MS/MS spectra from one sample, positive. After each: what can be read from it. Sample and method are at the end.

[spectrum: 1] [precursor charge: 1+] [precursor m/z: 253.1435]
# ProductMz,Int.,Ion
83.049,75,C5H7O+
107.086,15,C8H11+
109.065,11,C7H9O+
113.060,46,C6H9O2+
123.080,32,C8H11O+
125.060,9,C7H9O2+
135.080,11,C9H11O+
137.059,11,C8H9O2+
147.117,10,C11H15+
149.096,11,C10H13O+
151.076,10,C9H11O2+
153.091,11,C9H13O2+
165.092,10,C10H13O2+ (loss of C4H8O2)
175.112,10,C12H15O+ (loss of C2H6O3)
177.091,13,C11H13O2+ (loss of C3H8O2)
179.070,10,C10H11O3+ (loss of C4H10O)
189.006,18,
189.127,20,C13H17O+ (loss of CH2O2 + H2O)
193.122,10,C12H17O2+ (loss of C2H4O2)
195.101,21,C11H15O3+ (loss of C3H6O)
197.042,11,
197.080,13,C10H13O4+ (loss of C4H8)
207.017,17,
207.136,43,
217.122,13,C14H17O2+ (loss of 2 H2O)
235.096,13,
235.131,86,
253.142,100,C14H21O4+ precursor
END
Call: Composition C14H21O4+; not identified further. It comes off at 367 s.

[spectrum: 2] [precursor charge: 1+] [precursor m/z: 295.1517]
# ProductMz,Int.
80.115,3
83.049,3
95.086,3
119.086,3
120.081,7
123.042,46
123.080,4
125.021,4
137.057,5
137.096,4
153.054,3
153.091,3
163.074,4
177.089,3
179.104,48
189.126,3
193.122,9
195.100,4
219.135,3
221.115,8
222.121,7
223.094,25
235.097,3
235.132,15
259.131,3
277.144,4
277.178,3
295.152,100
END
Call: Losses from the precursor: C2H4O2 to 235.132. Small ions: 153.054 C8H9O3+, 137.096 C9H13O+, 123.080 C8H11O+, 120.081 C8H10N+, 119.086 C9H11+, 95.086 C7H11+, 83.049 C5H7O+. It comes off at 383 s.

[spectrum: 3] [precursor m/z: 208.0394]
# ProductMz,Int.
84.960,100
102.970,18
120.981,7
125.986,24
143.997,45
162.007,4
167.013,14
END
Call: Likely calcium adduct ion: CaC7H10N3O2+. It comes off at 366 s.

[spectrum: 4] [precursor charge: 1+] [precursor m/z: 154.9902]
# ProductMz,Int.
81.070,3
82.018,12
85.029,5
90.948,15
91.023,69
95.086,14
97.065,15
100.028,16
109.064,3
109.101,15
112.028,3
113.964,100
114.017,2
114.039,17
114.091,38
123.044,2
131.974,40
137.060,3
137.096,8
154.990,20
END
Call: Unknown. It comes off at 375 s.

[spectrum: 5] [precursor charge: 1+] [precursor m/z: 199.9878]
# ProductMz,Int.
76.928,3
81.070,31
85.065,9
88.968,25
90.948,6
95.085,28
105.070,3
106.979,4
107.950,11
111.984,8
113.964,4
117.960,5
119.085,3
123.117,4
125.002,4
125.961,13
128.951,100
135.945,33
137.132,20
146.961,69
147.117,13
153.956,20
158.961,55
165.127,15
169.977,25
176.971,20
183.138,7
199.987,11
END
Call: Likely inorganic or metal-containing ion. It comes off at 376 s.

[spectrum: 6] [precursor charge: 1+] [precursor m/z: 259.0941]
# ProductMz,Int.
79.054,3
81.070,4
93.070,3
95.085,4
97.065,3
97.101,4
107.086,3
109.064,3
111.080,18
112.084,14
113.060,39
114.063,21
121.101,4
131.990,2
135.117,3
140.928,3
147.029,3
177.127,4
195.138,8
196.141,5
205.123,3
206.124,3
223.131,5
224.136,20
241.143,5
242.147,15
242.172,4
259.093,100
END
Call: Composition C13H16NaO4+; not identified further. This ion alone may not settle the call. It comes off at 385 s.

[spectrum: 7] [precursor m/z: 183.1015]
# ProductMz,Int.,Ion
81.070,5,C6H9+
90.948,6,
93.070,5,C7H9+ (loss of C3H6O3)
95.049,2,
95.085,62,C7H11+ (loss of C3H4O3)
99.044,6,C5H7O2+ (loss of C5H8O)
105.070,4,
109.065,3,
109.101,30,C8H13+ (loss of C2H2O3)
113.964,69,
119.085,16,C9H11+ (loss of CH2O2 + H2O)
121.101,6,C9H13+ (loss of CH2O3)
123.080,100,C8H11O+ (loss of C2H4O2)
123.117,2,
125.060,6,C7H9O2+ (loss of C3H6O)
128.050,4,
131.974,26,
137.056,3,
137.096,37,C9H13O+ (loss of CH2O2)
141.959,18,
147.080,7,C10H11O+ (loss of 2 H2O)
148.977,2,
151.067,5,
154.990,15,
155.107,7,C9H15O2+ (loss of CO)
159.969,19,
165.091,17,C10H13O2+ (loss of H2O)
183.102,15,C10H15O3+ precursor
END
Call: Ion C10H15O3+, likely [M+H]+ of C10H14O3; structure open. It comes off at 374 s.

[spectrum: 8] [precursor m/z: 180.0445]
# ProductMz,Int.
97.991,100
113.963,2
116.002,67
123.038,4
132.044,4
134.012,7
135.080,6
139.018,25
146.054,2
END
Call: Likely calcium adduct ion: CaC6H10N3O+. It comes off at 417 s.

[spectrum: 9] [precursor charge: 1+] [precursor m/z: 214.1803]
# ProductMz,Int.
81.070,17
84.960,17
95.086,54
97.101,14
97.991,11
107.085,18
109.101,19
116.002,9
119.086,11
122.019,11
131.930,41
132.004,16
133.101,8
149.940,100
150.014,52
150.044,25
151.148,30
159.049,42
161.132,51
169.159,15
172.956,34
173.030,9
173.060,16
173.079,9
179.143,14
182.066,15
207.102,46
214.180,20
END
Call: Ion formula probably C12H24NO2+. Some main peaks are unassigned, so the spectrum may be mixed. It comes off at 412 s.

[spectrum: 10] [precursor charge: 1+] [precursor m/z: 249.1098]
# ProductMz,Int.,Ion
84.960,2,
111.005,2,
161.094,18,C9H14NaO+ (loss of C3H4O3)
191.068,100,C9H12NaO3+ (loss of C3H6O)
203.104,12,C11H16NaO2+ (loss of CH2O2)
231.100,4,C12H16NaO3+ (loss of H2O)
249.110,74,C12H18NaO4+ precursor
END
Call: Ion C12H18NaO4+, likely [M+Na]+ of C12H18O4; structure open. It comes off at 388 s.

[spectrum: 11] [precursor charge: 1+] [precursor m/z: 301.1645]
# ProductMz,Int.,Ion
83.049,11,C5H7O+
87.105,2,
93.070,3,C7H9+
99.044,33,C5H7O2+
101.060,6,C5H9O2+
107.086,3,C8H11+
109.101,2,C8H13+
123.080,4,C8H11O+
137.096,2,C9H13O+
139.076,2,C8H11O2+
151.075,2,C9H11O2+
155.107,3,C9H15O2+
183.101,15,C10H15O3+
202.000,2,
203.128,18,C10H19O4+ (loss of C5H6O2)
217.108,10,
227.093,2,
247.171,3,
283.156,2,
301.165,100,C15H25O6+ precursor
END
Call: Ion formula probably C15H25O6+. It comes off at 396 s.

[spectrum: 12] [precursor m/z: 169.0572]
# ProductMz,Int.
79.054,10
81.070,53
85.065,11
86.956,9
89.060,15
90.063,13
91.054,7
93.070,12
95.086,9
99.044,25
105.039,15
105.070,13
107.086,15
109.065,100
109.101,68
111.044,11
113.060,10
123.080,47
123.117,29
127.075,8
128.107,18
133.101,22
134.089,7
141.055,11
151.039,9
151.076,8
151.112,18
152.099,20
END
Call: Small ions: 123.080 C8H11O+, 109.065 C7H9O+, 107.086 C8H11+, 99.044 C5H7O2+, 95.086 C7H11+, 93.070 C7H9+, 91.054 C7H7+, 89.060 C4H9O2+. It comes off at 366 s.

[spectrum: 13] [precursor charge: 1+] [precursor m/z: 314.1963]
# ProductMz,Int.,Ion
123.080,2,
127.075,2,
151.039,2,
167.070,9,C9H11O3+
185.081,2,
197.080,4,C10H13O4+
205.122,3,
207.138,2,
223.133,10,C13H19O3+ (loss of C3H9NO2)
233.118,2,
251.128,28,C14H19O4+ (loss of C2H9NO)
254.144,3,
261.149,2,
269.138,100,C14H21O5+ (loss of C2H7N)
314.198,3,C16H28NO5+ precursor
END
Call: Ion C16H28NO5+, likely [M+NH4]+ of C16H24O5; structure open. It comes off at 372 s.

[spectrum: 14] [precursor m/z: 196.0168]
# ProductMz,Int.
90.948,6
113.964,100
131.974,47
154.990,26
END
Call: Likely inorganic or metal-containing ion. It comes off at 381 s.

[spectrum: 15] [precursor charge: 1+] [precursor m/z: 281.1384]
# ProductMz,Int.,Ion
101.060,23,C5H9O2+
107.085,4,C8H11+
109.065,2,
121.065,6,C8H9O+
127.075,4,
135.080,12,C9H11O+
161.096,2,
163.076,4,
169.086,5,C9H13O3+
181.086,100,C10H13O3+
193.122,2,
194.126,5,
221.117,4,
239.128,5,C13H19O4+ (loss of C2H2O)
263.127,2,
281.137,5,C15H21O5+ precursor
END
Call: Ion formula probably C15H21O5+. The call may need more than this one scan. It comes off at 399 s.

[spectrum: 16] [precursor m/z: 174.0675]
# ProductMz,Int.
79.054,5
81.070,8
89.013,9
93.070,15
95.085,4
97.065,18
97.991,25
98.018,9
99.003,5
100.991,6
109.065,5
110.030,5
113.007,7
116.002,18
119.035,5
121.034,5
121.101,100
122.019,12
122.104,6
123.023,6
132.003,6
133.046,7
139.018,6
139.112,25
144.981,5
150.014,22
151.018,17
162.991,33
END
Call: Small ions: 97.065 C6H9O+, 93.070 C7H9+, 81.070 C6H9+, 79.054 C6H7+. It comes off at 389 s.

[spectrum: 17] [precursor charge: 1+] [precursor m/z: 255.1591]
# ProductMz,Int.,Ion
93.070,13,C7H9+
95.085,11,C7H11+
97.065,14,C6H9O+
99.080,15,C6H11O+
107.085,20,C8H11+
111.080,8,C7H11O+
113.060,10,C6H9O2+
121.065,9,C8H9O+
121.101,9,C9H13+
123.080,13,C8H11O+
135.080,54,C9H11O+
139.075,11,C8H11O2+
149.132,8,C11H17+
151.075,12,C9H11O2+
153.091,14,C9H13O2+
159.117,8,C12H15+ (loss of C2H8O4)
163.075,100,
167.070,17,C9H11O3+ (loss of C5H12O)
169.086,10,C9H13O3+ (loss of C5H10O)
173.132,31,C13H17+ (loss of CH6O4)
181.086,34,C10H13O3+ (loss of C4H10O)
191.143,35,C13H19O+ (loss of CH2O2 + H2O)
201.127,17,C14H17O+ (loss of 3 H2O)
209.117,15,C12H17O3+ (loss of C2H6O)
209.153,10,C13H21O2+ (loss of CH2O2)
219.138,22,C14H19O2+ (loss of 2 H2O)
237.149,10,C14H21O3+ (loss of H2O)
255.159,12,C14H23O4+ precursor
END
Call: Ion C14H23O4+, likely [M+H]+ of C14H22O4; structure open. It comes off at 394 s.
Candidates for C14H22O4 [M+H]+, with the chance of each: 0.06 Merulinol A, CC1(C)CCC(=O)C2(C)OC3(O)CCC12CC3O; 0.04 COC1=C(OC)C(O)C(CC=C(C)C)C(C)C1=O; 0.90 something else

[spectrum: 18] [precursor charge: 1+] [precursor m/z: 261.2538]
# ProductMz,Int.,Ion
81.070,6,C6H9+
83.086,10,C6H11+
85.065,3,
93.070,2,
95.086,6,C7H11+
97.065,5,C6H9O+
97.101,8,C7H13+
107.085,9,C8H11+
109.101,4,C8H13+
111.080,5,C7H11O+
111.117,2,
115.075,3,
121.101,8,C9H13+
123.117,3,
125.096,4,C8H13O+
135.117,4,
149.133,2,
159.091,3,
163.148,45,
177.127,2,
181.159,36,
198.185,30,C12H24NO+ (loss of C2H9NO)
199.169,12,
212.165,4,
216.196,100,C12H26NO2+ (loss of C2H7N)
END
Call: Ion formula probably C14H33N2O2+. It comes off at 406 s.

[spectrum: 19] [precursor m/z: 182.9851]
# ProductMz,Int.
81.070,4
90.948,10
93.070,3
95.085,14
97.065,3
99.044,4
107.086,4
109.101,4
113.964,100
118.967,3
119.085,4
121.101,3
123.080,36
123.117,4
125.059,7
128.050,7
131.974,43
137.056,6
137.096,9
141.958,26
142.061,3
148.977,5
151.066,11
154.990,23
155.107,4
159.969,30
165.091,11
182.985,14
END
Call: Losses from the precursor: CO to 154.990. It comes off at 404 s.

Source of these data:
Acquired on: Q Exactive
Study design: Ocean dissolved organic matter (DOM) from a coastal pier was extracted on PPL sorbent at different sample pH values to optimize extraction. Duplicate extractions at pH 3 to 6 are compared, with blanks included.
Run type: blank
Project: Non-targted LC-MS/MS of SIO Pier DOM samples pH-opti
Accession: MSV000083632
